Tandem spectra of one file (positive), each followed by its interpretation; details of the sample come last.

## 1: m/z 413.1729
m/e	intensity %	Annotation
162.0915	60	C10H12NO+
174.0915	16	C11H12NO+
188.1058	26	C12H14NO+
190.1226	18	C12H16NO+
201.1144	20
202.1214	45	C13H16NO+
204.1375	44	C13H18NO+
232.1325	77	C14H18NO2+ (C5H11NO4S lost)
250.1432	100	C14H20NO3+ (C5H9NO3S lost)
251.1443	20
Annotation: Best ion formula, uncertain: C19H29N2O6S+. A better scan would help confirm this. Elutes at 1.9 min.

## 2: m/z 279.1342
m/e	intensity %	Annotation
84.0442	9	C4H6NO+ (C10H13NO3 lost)
91.0544	51	C7H7+ (C7H12N2O4 lost)
93.0681	13
98.0117	8
116.0696	10	C5H10NO2+ (C9H9NO2 lost)
119.0491	26	C8H7O+ (C6H12N2O3 lost)
129.1012	12	C6H13N2O+ (C8H6O3 lost)
130.0846	8	C6H12NO2+ (C8H7NO2 lost)
136.0751	100	C8H10NO+ (C6H9NO3 lost)
137.0792	12
Annotation: Likely formula C14H18N2O4 ([M+H]+, ion C14H19N2O4+). Likely class: Carboxylic acids and derivatives. A better scan would help confirm this. Elutes at 1.0 min.

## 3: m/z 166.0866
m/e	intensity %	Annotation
91.0541	11	C7H7+ (C2H5NO2 lost)
93.0700	4	C7H9+ (C2H3NO2 lost)
102.0463	3
103.0542	100	C8H7+ (CH5NO2 lost)
104.0572	9
118.0645	3
119.0730	3
120.0807	71	C8H10N+ (CH2O2 lost)
121.0843	7
Annotation: [M+H]+ of C9H11NO2; best candidate, uncertain: Phenylalanine, NC(Cc1ccccc1)C(=O)O. Elutes at 0.7 min.
Candidates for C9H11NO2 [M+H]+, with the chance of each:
0.68 Phenylalanine, NC(Cc1ccccc1)C(=O)O
0.32 other

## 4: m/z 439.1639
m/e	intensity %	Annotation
106.0647	100	C7H8N+
128.0520	40	C6H10NS+
147.0925	19	C9H11N2+
160.0427	33	C6H10NO2S+
174.0580	83	C7H12NO2S+
175.0862	24	C10H11N2O+
177.1022	34	C10H13N2O+
191.0848	29
307.1096	35
324.1361	33
Annotation: Likely formula C19H26N4O6S ([M+H]+, ion C19H27N4O6S+). Likely class: Carboxylic acids and derivatives. A better scan would help confirm this. Elutes at 1.8 min.

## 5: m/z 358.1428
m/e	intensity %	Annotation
94.0637	4	C6H8N+
104.0526	13	C4H10NS+
116.0705	57	C5H10NO2+
120.0809	7	C8H10N+
122.0599	13	C7H8NO+
139.0854	6	C7H11N2O+
167.0813	100	C8H11N2O2+ (C7H13NO3S lost)
168.0834	7
195.0760	7	C9H11N2O3+ (C6H13NO2S lost)
217.1313	5	C13H17N2O+ (C2H7NO4S lost)
Annotation: Likely formula C15H23N3O5S ([M+H]+, ion C15H24N3O5S+). Elutes at 1.8 min.
Candidates, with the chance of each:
0.20 CSCCC(NC(=O)C1CCC(=O)N1)C(=O)N1CCCC1C(=O)O as [M+H]+ (in silico)
0.04 Glu-Met-Pro, CSCCC(NC(=O)C(N)CCC(=O)O)C(=O)N1CCCC1C(=O)O as [M+H-H2O]+
0.76 other

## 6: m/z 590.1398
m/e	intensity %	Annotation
106.0655	64	C7H8N+
160.0418	40	C6H10NO2S+
177.0324	37
191.0824	34	C10H11N2O2+
201.0659	90
241.0305	100
259.0717	44
298.0519	52
333.0894	86
431.1035	42
Annotation: Likely formula C22H31N5O8S3 ([M+H]+, ion C22H32N5O8S3+). Elutes at 1.7 min.
Candidates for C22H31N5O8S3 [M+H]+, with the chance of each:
0.21 CC1(C)SC(C(NC(=O)C(N)c2ccccc2)C(=O)NC(CSSCC(N)C(=O)O)C(=O)O)NC1C(=O)O (in silico)
0.79 other

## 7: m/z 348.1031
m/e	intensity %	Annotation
84.0442	7	C4H6NO+
85.0297	12
99.0435	8	C5H7O2+
113.0234	18	C5H5O3+
126.0780	22
127.0881	8
128.0458	100	C4H6N3O2+
130.0495	8
131.0343	10	C5H7O4+
172.0719	85	C6H10N3O3+ (C6H8O6 lost)
Annotation: [M+H]+ of C12H17N3O9; probably Cc1ncc([N+](=O)[O-])n1CCOC1OC(C(=O)O)C(O)C(O)C1O or a near isomer. Likely class: Organooxygen compounds. Elutes at 0.4 min.
Candidates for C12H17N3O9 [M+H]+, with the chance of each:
0.74 Cc1ncc([N+](=O)[O-])n1CCOC1OC(C(=O)O)C(O)C(O)C1O
0.26 other

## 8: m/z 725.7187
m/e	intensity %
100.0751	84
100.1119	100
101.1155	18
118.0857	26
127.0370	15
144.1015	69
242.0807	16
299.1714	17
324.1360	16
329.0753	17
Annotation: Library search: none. Formula: undetermined. By mass alone: 118.0857 C5H12NO2+, 100.1119 C6H14N+. Elutes at 1.6 min.

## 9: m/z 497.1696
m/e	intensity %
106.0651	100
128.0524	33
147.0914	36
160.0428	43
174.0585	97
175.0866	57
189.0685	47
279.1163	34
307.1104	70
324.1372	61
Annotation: Reads as calcium adduct ion (CaC17H35N3O9S+). Elutes at 1.8 min.

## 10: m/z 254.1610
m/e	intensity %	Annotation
98.0591	10	C5H8NO+ (C6H12N4O lost)
122.0969	9	C8H12N+ (C3H8N4O2 lost)
125.0692	18
154.0739	7
167.1188	21	C9H15N2O+ (C2H5N3O lost)
179.0249	5
194.1270	9	C10H16N3O+ (CH4N2O lost)
195.1127	100	C10H15N2O2+ (CH5N3 lost)
196.1154	12
254.1609	7	C11H20N5O2+ (precursor)
Annotation: Tentatively Verpacamide A, NC(N)=NCCCC1NC(=O)C2CCCN2C1=O or a related isomer (C11H19N5O2, [M+H]+). Likely class: Carboxylic acids and derivatives. Elutes at 0.3 min.
Candidates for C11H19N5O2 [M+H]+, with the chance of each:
0.63 Verpacamide A, NC(N)=NCCCC1NC(=O)C2CCCN2C1=O
0.37 other

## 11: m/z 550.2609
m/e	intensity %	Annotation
235.0825	75
294.1188	16
304.1030	100
305.1060	14
322.1141	53	C13H16N5O5+
323.1169	17
407.2028	21
417.1850	27	C19H25N6O5+ (C5H11NO3 lost)
435.1967	22
550.2623	15	C24H36N7O8+ (precursor)
Annotation: Likely formula C24H35N7O8 ([M+H]+, ion C24H36N7O8+). A better scan would help confirm this. Elutes at 1.7 min.

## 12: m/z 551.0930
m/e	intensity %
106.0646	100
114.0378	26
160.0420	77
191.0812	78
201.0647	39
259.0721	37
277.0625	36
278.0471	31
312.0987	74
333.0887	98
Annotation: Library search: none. Formula: undetermined. By mass alone: 106.0646 C7H8N+. Elutes at 1.9 min.

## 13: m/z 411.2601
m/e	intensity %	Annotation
116.0701	24	C5H10NO2+
136.0620	47
137.0777	5
144.0673	5
162.0411	41
171.1476	14	C9H19N2O+
213.1232	100	C10H17N2O3+ (C10H18N2O2 lost)
214.1272	16
247.1080	5
281.0981	10
Annotation: Tentatively CC(C)C(N)C(=O)NC(C(=O)N1CCCC1C(=O)N1CCCC1C(=O)O)C(C)C or a related isomer (C20H34N4O5, [M+H]+). Likely class: Polypeptides. Elutes at 1.7 min.
Candidates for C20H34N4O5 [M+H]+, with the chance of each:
0.61 CC(C)C(N)C(=O)NC(C(=O)N1CCCC1C(=O)N1CCCC1C(=O)O)C(C)C
0.39 other

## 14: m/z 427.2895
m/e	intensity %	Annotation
116.0698	24	C5H10NO2+
169.1318	48	C9H17N2O+
183.1481	51	C10H19N2O+
197.1285	49	C10H17N2O2+
211.1438	46	C11H19N2O2+
213.1603	23	C11H21N2O2+
215.1386	100	C10H19N2O3+
216.1390	30
217.1080	28
232.1322	48	C14H18NO2+ (C7H21N3O3 lost)
Annotation: Likely formula C21H38N4O5 ([M+H]+, ion C21H39N4O5+). Likely class: Polypeptides. A better scan would help confirm this. Elutes at 1.9 min.
Candidates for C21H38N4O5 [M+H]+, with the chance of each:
0.29 CC(C)CC(NC(=O)C(N)C(C)C)C(=O)N1CCCC1C(=O)NC(C(=O)O)C(C)C
0.05 CCC(C)C(NC(=O)C(N)C(C)C)C(=O)N1CCCC1C(=O)NC(C(=O)O)C(C)C (in silico)
0.03 CC(C)CC(N)C(=O)NC(C(=O)N1CCCC1C(=O)NC(C(=O)O)C(C)C)C(C)C (in silico)
0.03 CCC(C)C(N)C(=O)NC(C(=O)N1CCCC1C(=O)NC(C(=O)O)C(C)C)C(C)C (in silico)
0.60 other

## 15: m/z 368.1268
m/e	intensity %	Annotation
106.0644	65	C7H8N+
110.0711	96	C5H8N3+
114.0379	37	C5H8NS+
128.0522	50	C6H10NS+
132.0809	40	C9H10N+
160.0417	100	C6H10NO2S+
164.0692	37	C9H10NO2+
174.0576	51	C7H12NO2S+ (C9H10N2O3 lost)
189.0719	61	C12H13S+ (C4H9N3O5 lost)
229.1566	36
Annotation: Tentatively CC1(C)SC(C(NC(=O)C(N)c2ccccc2)C(=O)O)NC1C(=O)O or a related isomer (C16H21N3O5S, [M+H]+). Likely class: Carboxylic acids and derivatives. Elutes at 0.8 min.
Candidates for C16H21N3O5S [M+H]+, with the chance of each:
0.52 CC1(C)SC(C(NC(=O)C(N)c2ccccc2)C(=O)O)NC1C(=O)O
0.48 other

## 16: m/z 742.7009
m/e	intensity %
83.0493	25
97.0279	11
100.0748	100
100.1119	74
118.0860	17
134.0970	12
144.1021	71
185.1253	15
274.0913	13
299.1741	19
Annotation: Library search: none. Formula: undetermined. By mass alone: 134.0970 C9H12N+, 118.0860 C5H12NO2+, 100.1119 C6H14N+. Elutes at 1.7 min.

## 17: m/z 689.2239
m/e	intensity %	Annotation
126.0555	4	C6H8NO2+
126.0798	8
128.0453	9
172.0717	82
173.0728	6
186.0755	5	C8H12NO4+
204.0862	7	C8H14NO5+
274.0886	9
348.1027	100	C24H14NO2+
349.1049	15
Annotation: Best ion formula, uncertain: C25H41N2O20+. A better scan would help confirm this. Elutes at 0.8 min.

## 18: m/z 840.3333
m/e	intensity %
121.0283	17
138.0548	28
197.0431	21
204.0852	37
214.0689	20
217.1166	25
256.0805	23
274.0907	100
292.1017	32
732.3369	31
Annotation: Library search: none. Formula: undetermined. Elutes at 0.9 min.

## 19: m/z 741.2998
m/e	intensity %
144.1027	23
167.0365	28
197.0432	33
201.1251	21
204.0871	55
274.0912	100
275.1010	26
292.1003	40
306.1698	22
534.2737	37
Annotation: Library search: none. Formula: undetermined. By mass alone: 144.1027 C7H14NO2+. Elutes at 1.3 min.

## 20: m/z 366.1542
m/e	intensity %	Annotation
106.0647	35	C7H8N+
114.0381	22
118.0643	17	C8H8N+
148.0756	19	C9H10NO+
160.0430	27
163.0862	29
173.0722	18
174.0565	15
190.1221	100	C12H16NO+ (C6H8O6 lost)
259.0709	23
Annotation: Tentatively CC(C)CC1=CC2C(OC(=O)C3OC(O)(CO)C(O)C3O)=CN=C2C=C1 or a related isomer (C18H23NO7, [M+H]+). Elutes at 1.7 min.
Candidates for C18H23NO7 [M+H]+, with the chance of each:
0.61 CC(C)CC1=CC2C(OC(=O)C3OC(O)(CO)C(O)C3O)=CN=C2C=C1
0.39 other

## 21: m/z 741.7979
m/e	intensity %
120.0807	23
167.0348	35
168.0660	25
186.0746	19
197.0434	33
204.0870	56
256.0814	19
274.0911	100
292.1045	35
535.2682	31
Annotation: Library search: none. Formula: undetermined. By mass alone: 120.0807 C8H10N+. Possible markers: 120.0807 (phenylalanine immonium). Elutes at 0.6 min.

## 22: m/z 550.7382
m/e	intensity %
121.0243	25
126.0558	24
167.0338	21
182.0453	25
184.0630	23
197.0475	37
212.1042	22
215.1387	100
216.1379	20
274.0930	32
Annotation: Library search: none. Formula: undetermined. By mass alone: 126.0558 C6H8NO2+. Elutes at 1.0 min.

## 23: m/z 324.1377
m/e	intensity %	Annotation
106.0644	73	C7H8N+ from *C(N)c1ccccc1
114.0367	43	C5H8NS+
128.0520	44	C6H10NS+ (C9H12N2O3 lost)
132.0809	27	C9H10N+ (C6H12N2O3S lost)
147.0918	53	C9H11N2+ (C6H11NO3S lost)
160.0429	100	C6H10NO2S+ from *C1NC(C(=O)O)C(C)(C)S1
174.0575	31	C7H12NO2S+ from *CC1NC(C(=O)O)C(C)(C)S1
175.0877	27	C10H11N2O+ (C5H11NO2S lost)
189.0690	52	C7H13N2O2S+ from *NCC1NC(C(=O)O)C(C)(C)S1
216.0827	31	C13H14NS+ (C2H8N2O3 lost)
Annotation: Likely CC1(C)SC(CNC(=O)C(N)c2ccccc2)NC1C(=O)O (C15H21N3O3S, [M+H]+). Elutes at 1.5 min.
Candidates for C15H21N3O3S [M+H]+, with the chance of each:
0.77 CC1(C)SC(CNC(=O)C(N)c2ccccc2)NC1C(=O)O
0.23 other

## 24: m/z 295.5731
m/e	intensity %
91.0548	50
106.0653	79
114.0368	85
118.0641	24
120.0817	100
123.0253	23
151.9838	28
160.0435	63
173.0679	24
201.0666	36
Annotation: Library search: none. Formula: undetermined. By mass alone: 91.0548 C7H7+. Possible markers: 91.0548 (benzyl or tropylium). Elutes at 1.7 min.

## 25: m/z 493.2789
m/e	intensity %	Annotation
120.0574	13
129.1387	13	C7H17N2+
155.1178	35	C8H15N2O+
159.0909	13	C10H11N2+
229.2031	25
251.0690	28	C16H11O3+
265.0858	100	C17H13O3+
266.0887	16
476.2535	15	C28H34N3O4+ (NH3 lost)
493.2800	78	C28H37N4O4+ (precursor)
Annotation: Tentatively O=C1CC2NCCCNCCCCN(CCCN1)C(=O)C1c3c(cccc32)OC1c1ccc(O)cc1 or a related isomer (C28H36N4O4, [M+H]+). Elutes at 1.9 min.
Candidates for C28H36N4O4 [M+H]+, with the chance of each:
0.27 O=C1C2c3cc(ccc3OC2c2ccc(O)cc2)C2CC(O)=NCCCN1CCCCNCCCN2
0.15 O=C1CC2NCCCNCCCCN(CCCN1)C(=O)C=Cc1ccc(O)c(c1)Oc1ccc2cc1
0.14 O=C1CC2NCCCNCCCCN(CCCN1)C(=O)C1c3c(cccc32)OC1c1ccc(O)cc1
0.44 other

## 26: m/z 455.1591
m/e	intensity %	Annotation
106.0644	100	C7H8N+
160.0428	72	C6H10NO2S+
173.0715	41	C10H9N2O+
201.0668	53	C11H9N2O2+
213.0656	70
233.0908	54	C12H13N2O3+
251.1026	48	C12H15N2O4+
259.0711	66
261.0858	67
333.0891	52	C16H17N2O4S+ (C3H10N2O3 lost)
Annotation: Likely formula C19H26N4O7S ([M+H]+, ion C19H27N4O7S+). Elutes at 1.8 min.
Candidates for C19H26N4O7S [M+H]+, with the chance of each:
0.15 CC1(C)SC(C(NC(=O)C(N)c2ccccc2)C(=O)NC(CO)C(=O)O)NC1C(=O)O (in silico)
0.85 other

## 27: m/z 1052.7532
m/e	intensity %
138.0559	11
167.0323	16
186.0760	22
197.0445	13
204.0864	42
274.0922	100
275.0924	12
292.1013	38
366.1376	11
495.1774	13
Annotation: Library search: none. Formula: undetermined. By mass alone: 138.0559 C7H8NO2+. Elutes at 1.6 min.

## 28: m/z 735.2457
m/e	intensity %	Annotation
106.0645	17	C7H8N+
151.0858	16	C8H11N2O+
174.0583	26	C7H12NO2S+
175.0863	24	C10H11N2O+
191.0856	17
279.1172	22
307.1107	63
324.1364	100
325.1402	21
368.1270	16
Annotation: Best ion formula, uncertain: C32H43N6O10S2+. Likely class: Carboxylic acids and derivatives. Elutes at 1.4 min.
Candidates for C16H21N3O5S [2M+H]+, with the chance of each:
0.30 CC1(C)SC(C(NC(=O)C(N)c2ccccc2)C(=O)O)NC1C(=O)O
0.70 other

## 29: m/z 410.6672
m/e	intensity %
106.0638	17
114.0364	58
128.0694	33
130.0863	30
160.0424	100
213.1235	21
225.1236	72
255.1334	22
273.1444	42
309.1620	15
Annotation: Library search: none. Formula: undetermined. Elutes at 1.6 min.

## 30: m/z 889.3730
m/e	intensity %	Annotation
126.0553	18	C6H8NO2+
138.0525	13
144.0645	15	C6H10NO3+
186.0760	56	C8H12NO4+
204.0865	100	C8H14NO5+
233.1489	64	C10H21N2O4+
274.0927	45	C11H16NO7+
292.1000	37
366.1375	12
436.2278	22
Annotation: Best ion formula, uncertain: C35H61N4O22+. Elutes at 1.2 min.

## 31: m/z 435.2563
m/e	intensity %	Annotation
106.0649	100	C7H8N+
114.0371	38
129.1014	39	C6H13N2O+
160.0410	53
185.1652	50	C10H21N2O+
193.0973	91	C10H13N2O2+
199.1064	65	C9H15N2O3+
204.1344	81	C8H18N3O3+
227.1005	81	C10H15N2O4+
301.1483	43	C12H21N4O5+ (C10H14 lost)
Annotation: Best ion formula, uncertain: C22H35N4O5+. A better scan would help confirm this. Elutes at 1.9 min.

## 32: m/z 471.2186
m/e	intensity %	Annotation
84.0795	22	C5H10N+
128.0699	46	C6H10NO2+
130.0853	22	C6H12NO2+
225.1244	100	C11H17N2O3+
226.1289	17
237.1262	18	C17H17O+
255.1370	22	C17H19O2+
273.1451	38	C12H21N2O5+ (C6H14O7 lost)
291.1570	19	C17H23O4+ (CH12N2O8 lost)
435.1984	19	C18H31N2O10+ (2 H2O lost)
Annotation: Best ion formula, uncertain: C18H35N2O12+. Elutes at 0.3 min.

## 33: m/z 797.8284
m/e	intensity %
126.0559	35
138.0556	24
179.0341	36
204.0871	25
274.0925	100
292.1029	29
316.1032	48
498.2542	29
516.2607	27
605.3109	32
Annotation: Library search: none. Formula: undetermined. By mass alone: 138.0556 C7H8NO2+, 126.0559 C6H8NO2+. Elutes at 1.6 min.

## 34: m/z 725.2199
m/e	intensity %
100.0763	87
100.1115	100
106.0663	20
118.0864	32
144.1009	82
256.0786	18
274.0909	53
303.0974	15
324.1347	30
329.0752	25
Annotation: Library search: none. Formula: undetermined. By mass alone: 118.0864 C5H12NO2+, 100.1115 C6H14N+, 100.0763 C5H10NO+. Elutes at 1.6 min.

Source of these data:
Source: Mus musculus
Instrument: impact
Genotype: ApoE knockout
Material: feces
Data set: ApoE-Knockout Mice Hypoxia Antibiotics
Keywords: Fecal, Mouse, Hypoxia
